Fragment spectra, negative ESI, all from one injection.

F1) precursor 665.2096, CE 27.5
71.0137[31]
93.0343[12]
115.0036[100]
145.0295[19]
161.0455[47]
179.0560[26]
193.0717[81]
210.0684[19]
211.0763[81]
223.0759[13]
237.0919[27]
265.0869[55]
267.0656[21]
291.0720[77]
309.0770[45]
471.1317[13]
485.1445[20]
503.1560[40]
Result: Ion formula probably C31H37O16-.
Peaks:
71.0137 = C3H3O2-
93.0343 = C6H5O-
115.0036 = C4H3O4-
145.0295 = C9H5O2-
161.0455 = C6H9O5-
179.0560 = C6H11O6-
193.0717 = C7H13O6-
210.0684 = C14H10O2-•
211.0763 = C14H11O2-
223.0759 = C15H11O2-
237.0919 = C16H13O2-
265.0869 = C17H13O3-
267.0656 = C16H11O4-
291.0720 = C11H15O9-
309.0770 = C18H13O5-
485.1445 = C25H25O10- (loss of C6H12O6)
503.1560 = C25H27O11- (loss of C6H10O5)

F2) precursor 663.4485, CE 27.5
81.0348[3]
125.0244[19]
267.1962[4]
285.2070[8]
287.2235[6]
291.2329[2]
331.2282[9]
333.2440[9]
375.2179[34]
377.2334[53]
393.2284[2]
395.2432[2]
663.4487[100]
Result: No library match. Tentative formulas, best first: C38H63O9- (94% of fragment height). If right, neutral C38H64O9, [M-H]-. Under C38H63O9-: peaks explained: 393.2284 C22H33O6-, 377.2334 C22H33O5-, 375.2179 C22H31O5-, 333.2440 C21H33O3-, 331.2282 C21H31O3-, 287.2235 C16H31O4-, 285.2070 C16H29O4-, 267.1962 C16H27O3-, 125.0244 C6H5O3-, 81.0348 C5H5O-.

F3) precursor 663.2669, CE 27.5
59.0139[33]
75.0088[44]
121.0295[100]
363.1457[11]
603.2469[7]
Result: Ion formula probably C33H43O14-.
Peaks:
59.0139 = C2H3O2-
75.0088 = C2H3O3-
121.0295 = C7H5O2-
363.1457 = C19H23O7-
603.2469 = C31H39O12- (loss of C2H4O2)

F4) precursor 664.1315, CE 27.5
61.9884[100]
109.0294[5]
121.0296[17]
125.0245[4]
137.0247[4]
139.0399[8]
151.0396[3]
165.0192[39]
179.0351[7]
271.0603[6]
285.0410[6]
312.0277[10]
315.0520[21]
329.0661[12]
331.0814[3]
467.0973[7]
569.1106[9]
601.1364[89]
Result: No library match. No formula scored well. Fragments with one fitting formula: 165.0192 C8H5O4-, 139.0399 C7H7O3-, 109.0294 C6H5O2-.

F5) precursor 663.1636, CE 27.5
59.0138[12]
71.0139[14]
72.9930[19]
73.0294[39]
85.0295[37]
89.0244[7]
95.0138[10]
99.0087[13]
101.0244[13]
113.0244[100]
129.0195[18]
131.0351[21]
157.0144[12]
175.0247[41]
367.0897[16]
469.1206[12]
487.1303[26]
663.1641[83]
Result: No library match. Tentative formulas, best first: C24H31N4O18- (96% of fragment height). Fragments with one fitting formula: 157.0144 C6H5O5-, 131.0351 C5H7O4-, 129.0195 C5H5O4-, 113.0244 C5H5O3-, 101.0244 C4H5O3-, 99.0087 C4H3O3-, 95.0138 C5H3O2-, 89.0244 C3H5O3-, 85.0295 C4H5O2-, 73.0294 C3H5O2-, 72.9930 C2HO3-, 71.0139 C3H3O2-, 59.0138 C2H3O2-. Possible markers: 113.0244 (hexuronic acid or hexose fragment).

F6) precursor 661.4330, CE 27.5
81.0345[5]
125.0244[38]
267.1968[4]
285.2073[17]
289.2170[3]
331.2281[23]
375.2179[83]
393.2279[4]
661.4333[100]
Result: Ion formula probably C38H61O9-.
Peaks:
81.0345 = C5H5O-
125.0244 = C6H5O3-
267.1968 = C16H27O3-
285.2073 = C16H29O4-
331.2281 = C21H31O3-
375.2179 = C22H31O5-
393.2279 = C22H33O6-
661.4333 = precursor

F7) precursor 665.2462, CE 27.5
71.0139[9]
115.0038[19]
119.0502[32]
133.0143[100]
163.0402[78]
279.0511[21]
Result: Likely formula C32H42O15 ([M-H]-, ion C32H41O15-).
Peaks:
71.0139 = C3H3O2-
115.0038 = C4H3O4-
119.0502 = C8H7O-
133.0143 = C4H5O5-
163.0402 = C9H7O3-
279.0511 = C13H11O7-

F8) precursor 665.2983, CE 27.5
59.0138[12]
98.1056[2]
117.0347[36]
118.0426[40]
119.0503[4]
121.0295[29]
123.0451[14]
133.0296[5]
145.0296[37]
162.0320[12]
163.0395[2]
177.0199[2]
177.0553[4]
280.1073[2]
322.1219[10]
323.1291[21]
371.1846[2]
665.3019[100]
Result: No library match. Tentative formulas, best first: C38H41N4O7- (89% of fragment height). Fragments with one fitting formula: 123.0451 C7H7O2-, 59.0138 C2H3O2-.

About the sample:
Species named by the depositors: Taxus wallichiana var. chinensis
Acquired on: Q Exactive
Dataset: Reference metabolome of Taxus wallichiana var. chinensis, several tissues, redundant spectra removed
